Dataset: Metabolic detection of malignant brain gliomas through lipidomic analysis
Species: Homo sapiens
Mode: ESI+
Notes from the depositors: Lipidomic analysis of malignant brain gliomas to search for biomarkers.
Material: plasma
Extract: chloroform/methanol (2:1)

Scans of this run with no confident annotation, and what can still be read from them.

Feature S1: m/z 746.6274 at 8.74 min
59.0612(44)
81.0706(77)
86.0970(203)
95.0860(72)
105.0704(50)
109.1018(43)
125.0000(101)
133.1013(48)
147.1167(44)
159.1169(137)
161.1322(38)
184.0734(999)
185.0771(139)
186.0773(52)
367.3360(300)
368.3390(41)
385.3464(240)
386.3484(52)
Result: Small ions: 159.1169 C12H15+, 105.0704 C8H9+, 95.0860 C7H11+, 86.0970 C5H12N+, 81.0706 C6H9+.

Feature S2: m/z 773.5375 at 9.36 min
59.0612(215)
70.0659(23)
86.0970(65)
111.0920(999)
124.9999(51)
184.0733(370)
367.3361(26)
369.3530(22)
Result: Small ions: 111.0920 C6H11N2+, 86.0970 C5H12N+, 59.0612 C2H7N2+.

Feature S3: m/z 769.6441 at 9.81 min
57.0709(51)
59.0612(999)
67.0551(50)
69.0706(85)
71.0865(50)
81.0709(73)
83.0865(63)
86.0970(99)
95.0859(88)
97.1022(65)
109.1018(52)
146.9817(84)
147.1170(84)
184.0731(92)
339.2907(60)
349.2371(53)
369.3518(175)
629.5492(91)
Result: Small ions: 147.1170 C11H15+, 109.1018 C8H13+, 97.1022 C7H13+, 95.0859 C7H11+, 86.0970 C5H12N+, 83.0865 C6H11+, 81.0709 C6H9+, 71.0865 C5H11+, 69.0706 C5H9+, 67.0551 C5H7+, 59.0612 C2H7N2+, 57.0709 C4H9+.

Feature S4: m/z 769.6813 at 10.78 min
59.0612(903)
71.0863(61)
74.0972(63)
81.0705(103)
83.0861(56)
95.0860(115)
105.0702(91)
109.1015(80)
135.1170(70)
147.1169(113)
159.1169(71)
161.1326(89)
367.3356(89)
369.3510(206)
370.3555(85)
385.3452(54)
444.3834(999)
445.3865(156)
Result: Small ions: 161.1326 C12H17+, 159.1169 C12H15+, 147.1169 C11H15+, 135.1170 C10H15+, 109.1015 C8H13+, 105.0702 C8H9+, 95.0860 C7H11+, 83.0861 C6H11+, 81.0705 C6H9+, 74.0972 C4H12N+, 71.0863 C5H11+, 59.0612 C2H7N2+.

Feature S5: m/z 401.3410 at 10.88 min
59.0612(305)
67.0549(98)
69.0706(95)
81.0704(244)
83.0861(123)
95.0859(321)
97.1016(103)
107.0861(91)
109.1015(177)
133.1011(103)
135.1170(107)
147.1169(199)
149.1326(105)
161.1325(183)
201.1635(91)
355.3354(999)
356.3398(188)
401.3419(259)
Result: C27H45O2+; most likely C27H44O2 as [M+H]+. No structure assigned.
Assigned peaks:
401.3419 precursor
355.3354 C26H43+
201.1635 C15H21+
161.1325 C12H17+
149.1326 C11H17+
147.1169 C11H15+
135.1170 C10H15+
133.1011 C10H13+
109.1015 C8H13+
107.0861 C8H11+
97.1016 C7H13+
95.0859 C7H11+
83.0861 C6H11+
81.0704 C6H9+
69.0706 C5H9+
67.0549 C5H7+

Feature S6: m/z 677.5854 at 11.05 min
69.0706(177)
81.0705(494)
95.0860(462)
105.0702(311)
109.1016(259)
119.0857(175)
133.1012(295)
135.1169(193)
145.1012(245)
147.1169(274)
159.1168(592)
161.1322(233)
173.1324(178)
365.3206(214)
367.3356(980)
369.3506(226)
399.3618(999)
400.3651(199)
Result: Tentative composition C46H77O3+.
Assigned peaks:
399.3618 C28H47O+
369.3506 C27H45+
367.3356 C27H43+
365.3206 C27H41+
173.1324 C13H17+
161.1322 C12H17+
159.1168 C12H15+
147.1169 C11H15+
145.1012 C11H13+
135.1169 C10H15+
133.1012 C10H13+
119.0857 C9H11+
109.1016 C8H13+
105.0702 C8H9+
95.0860 C7H11+
81.0705 C6H9+
69.0706 C5H9+

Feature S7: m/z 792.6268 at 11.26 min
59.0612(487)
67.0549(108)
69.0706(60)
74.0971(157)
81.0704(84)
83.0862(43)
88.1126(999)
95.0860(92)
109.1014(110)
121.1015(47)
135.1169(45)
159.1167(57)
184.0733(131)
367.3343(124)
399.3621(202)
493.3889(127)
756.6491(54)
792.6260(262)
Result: Small ions: 109.1014 C8H13+, 95.0860 C7H11+, 88.1126 C5H14N+, 81.0704 C6H9+, 74.0971 C4H12N+, 69.0706 C5H9+, 67.0549 C5H7+, 59.0612 C2H7N2+.

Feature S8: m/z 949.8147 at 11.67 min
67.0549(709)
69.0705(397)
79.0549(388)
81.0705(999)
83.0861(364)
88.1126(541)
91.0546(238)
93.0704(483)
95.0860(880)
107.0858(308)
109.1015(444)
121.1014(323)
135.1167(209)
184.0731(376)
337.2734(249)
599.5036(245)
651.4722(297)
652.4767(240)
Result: Small ions: 121.1014 C9H13+, 109.1015 C8H13+, 107.0858 C8H11+, 95.0860 C7H11+, 93.0704 C7H9+, 91.0546 C7H7+, 88.1126 C5H14N+, 83.0861 C6H11+, 81.0705 C6H9+, 79.0549 C6H7+, 69.0705 C5H9+, 67.0549 C5H7+. Possible markers: 91.0546 (benzyl or tropylium).

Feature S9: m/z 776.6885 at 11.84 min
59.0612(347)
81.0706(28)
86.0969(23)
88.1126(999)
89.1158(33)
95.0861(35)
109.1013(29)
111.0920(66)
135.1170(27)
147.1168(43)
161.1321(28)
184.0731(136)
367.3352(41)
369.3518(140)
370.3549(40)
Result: Small ions: 111.0920 C6H11N2+, 88.1126 C5H14N+, 59.0612 C2H7N2+.

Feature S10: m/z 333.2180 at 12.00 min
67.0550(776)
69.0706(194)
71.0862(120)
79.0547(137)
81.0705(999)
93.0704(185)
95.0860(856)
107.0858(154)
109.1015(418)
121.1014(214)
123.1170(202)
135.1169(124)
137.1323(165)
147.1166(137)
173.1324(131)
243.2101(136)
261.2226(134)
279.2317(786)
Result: Small ions: 135.1169 C10H15+, 123.1170 C9H15+, 121.1014 C9H13+, 109.1015 C8H13+, 107.0858 C8H11+, 95.0860 C7H11+, 93.0704 C7H9+, 81.0705 C6H9+, 79.0547 C6H7+, 71.0862 C5H11+, 69.0706 C5H9+, 67.0550 C5H7+.

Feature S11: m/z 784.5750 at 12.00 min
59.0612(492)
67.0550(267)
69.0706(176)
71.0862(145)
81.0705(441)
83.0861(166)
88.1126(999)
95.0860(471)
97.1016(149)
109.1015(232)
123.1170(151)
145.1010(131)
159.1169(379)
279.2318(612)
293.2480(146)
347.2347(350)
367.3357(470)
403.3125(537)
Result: Small ions: 159.1169 C12H15+, 123.1170 C9H15+, 109.1015 C8H13+, 97.1016 C7H13+, 95.0860 C7H11+, 88.1126 C5H14N+, 83.0861 C6H11+, 81.0705 C6H9+, 71.0862 C5H11+, 69.0706 C5H9+, 67.0550 C5H7+, 59.0612 C2H7N2+.

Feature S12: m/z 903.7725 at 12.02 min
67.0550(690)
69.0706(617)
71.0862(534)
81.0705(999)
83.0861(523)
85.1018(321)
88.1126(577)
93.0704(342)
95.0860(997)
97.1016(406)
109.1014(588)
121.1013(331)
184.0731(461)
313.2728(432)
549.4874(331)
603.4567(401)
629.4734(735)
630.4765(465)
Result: Small ions: 121.1013 C9H13+, 109.1014 C8H13+, 97.1016 C7H13+, 95.0860 C7H11+, 93.0704 C7H9+, 88.1126 C5H14N+, 85.1018 C6H13+, 83.0861 C6H11+, 81.0705 C6H9+, 71.0862 C5H11+, 69.0706 C5H9+, 67.0550 C5H7+.

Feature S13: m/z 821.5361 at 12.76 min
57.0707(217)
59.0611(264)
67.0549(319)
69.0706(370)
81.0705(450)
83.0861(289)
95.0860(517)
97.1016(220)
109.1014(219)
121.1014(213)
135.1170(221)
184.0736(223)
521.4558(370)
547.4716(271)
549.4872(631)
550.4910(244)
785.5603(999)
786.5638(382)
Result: Mass differences fit HCl to 785.5603. Small ions: 135.1170 C10H15+, 121.1014 C9H13+, 109.1014 C8H13+, 97.1016 C7H13+, 95.0860 C7H11+, 83.0861 C6H11+, 81.0705 C6H9+, 69.0706 C5H9+, 67.0549 C5H7+, 59.0611 C2H7N2+, 57.0707 C4H9+.

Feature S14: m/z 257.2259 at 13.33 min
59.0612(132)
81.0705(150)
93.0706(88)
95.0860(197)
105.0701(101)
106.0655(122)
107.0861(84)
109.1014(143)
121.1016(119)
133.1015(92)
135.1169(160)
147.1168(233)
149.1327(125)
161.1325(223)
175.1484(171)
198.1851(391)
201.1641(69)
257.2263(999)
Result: Composition C19H29+; not identified further.
Possible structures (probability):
0.21 CC12C=CCC1C1CC=C3CCCCC3(C)C1CC2 as [M+H]+
0.07 Androstenol, CC12C=CCC1C1CCC3CC(O)CCC3(C)C1CC2 as [M+H-H2O]+
0.06 Androstane-3,17-diol, CC12CCC3C(CCC4CC(O)CCC43C)C1CCC2O as [M+H-2H2O]+
0.04 CC12CCCC=C1CCC1C2CCC2(C)C(O)CCC12 as [M+H-H2O]+
0.62 other
Assigned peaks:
257.2263 precursor
201.1641 C15H21+
175.1484 C13H19+
161.1325 C12H17+
149.1327 C11H17+
147.1168 C11H15+
135.1169 C10H15+
133.1015 C10H13+
121.1016 C9H13+
109.1014 C8H13+
107.0861 C8H11+
105.0701 C8H9+
95.0860 C7H11+
93.0706 C7H9+
81.0705 C6H9+

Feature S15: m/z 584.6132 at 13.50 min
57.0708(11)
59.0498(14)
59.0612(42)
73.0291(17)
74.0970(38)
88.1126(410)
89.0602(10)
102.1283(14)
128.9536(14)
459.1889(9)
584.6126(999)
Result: Tentative formulas, best first: C41H78N+ 0.75. Assuming C41H78N+: assigned ions: 88.1126 C5H14N+, 74.0970 C4H12N+.

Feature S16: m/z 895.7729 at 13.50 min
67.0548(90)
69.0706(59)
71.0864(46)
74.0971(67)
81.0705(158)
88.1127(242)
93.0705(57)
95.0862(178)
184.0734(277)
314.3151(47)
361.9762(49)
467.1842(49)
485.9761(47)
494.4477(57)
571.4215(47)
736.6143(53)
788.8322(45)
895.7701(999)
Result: Small ions: 95.0862 C7H11+, 93.0705 C7H9+, 88.1127 C5H14N+, 81.0705 C6H9+, 74.0971 C4H12N+, 71.0864 C5H11+, 69.0706 C5H9+, 67.0548 C5H7+.

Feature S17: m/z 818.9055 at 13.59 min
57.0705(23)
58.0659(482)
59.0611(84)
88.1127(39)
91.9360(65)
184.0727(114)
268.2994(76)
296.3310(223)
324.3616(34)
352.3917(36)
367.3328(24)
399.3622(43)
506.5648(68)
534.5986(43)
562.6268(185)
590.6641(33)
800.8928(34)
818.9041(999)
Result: Small ions: 88.1127 C5H14N+, 59.0611 C2H7N2+, 58.0659 C3H8N+.

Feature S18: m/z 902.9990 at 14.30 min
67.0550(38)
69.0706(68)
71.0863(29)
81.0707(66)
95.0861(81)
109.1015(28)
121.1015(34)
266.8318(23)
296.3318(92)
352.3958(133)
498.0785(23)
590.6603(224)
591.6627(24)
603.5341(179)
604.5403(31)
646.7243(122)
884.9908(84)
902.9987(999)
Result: Mass differences fit H2O to 884.9908. Small ions: 121.1015 C9H13+, 109.1015 C8H13+, 95.0861 C7H11+, 81.0707 C6H9+, 71.0863 C5H11+, 69.0706 C5H9+, 67.0550 C5H7+.

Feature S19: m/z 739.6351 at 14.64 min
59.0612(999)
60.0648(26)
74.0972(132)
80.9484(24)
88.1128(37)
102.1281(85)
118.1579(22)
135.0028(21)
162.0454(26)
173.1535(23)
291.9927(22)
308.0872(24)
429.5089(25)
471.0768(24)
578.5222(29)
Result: Small ions: 102.1281 C6H16N+, 74.0972 C4H12N+, 59.0612 C2H7N2+.

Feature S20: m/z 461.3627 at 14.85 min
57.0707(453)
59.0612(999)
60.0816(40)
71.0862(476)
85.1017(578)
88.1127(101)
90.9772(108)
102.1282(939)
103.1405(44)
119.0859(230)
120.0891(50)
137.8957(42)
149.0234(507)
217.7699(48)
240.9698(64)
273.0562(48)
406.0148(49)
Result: C29H49O4+; most likely C29H48O4 as [M+H]+. No structure assigned.
Assigned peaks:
149.0234 C8H5O3+
119.0859 C9H11+
85.1017 C6H13+
71.0862 C5H11+
57.0707 C4H9+

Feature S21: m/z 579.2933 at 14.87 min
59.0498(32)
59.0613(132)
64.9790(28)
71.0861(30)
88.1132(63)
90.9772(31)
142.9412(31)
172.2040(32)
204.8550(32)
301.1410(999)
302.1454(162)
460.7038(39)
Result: Tentative composition C32H44NaO8+. A better scan would help confirm this.
Assigned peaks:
301.1410 C16H22NaO4+

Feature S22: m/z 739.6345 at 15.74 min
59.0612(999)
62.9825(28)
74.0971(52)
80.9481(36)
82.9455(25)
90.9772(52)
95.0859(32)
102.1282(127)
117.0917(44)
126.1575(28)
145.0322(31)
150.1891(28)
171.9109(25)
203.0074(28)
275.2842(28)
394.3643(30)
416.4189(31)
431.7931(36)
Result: Small ions: 102.1282 C6H16N+, 74.0971 C4H12N+, 59.0612 C2H7N2+.
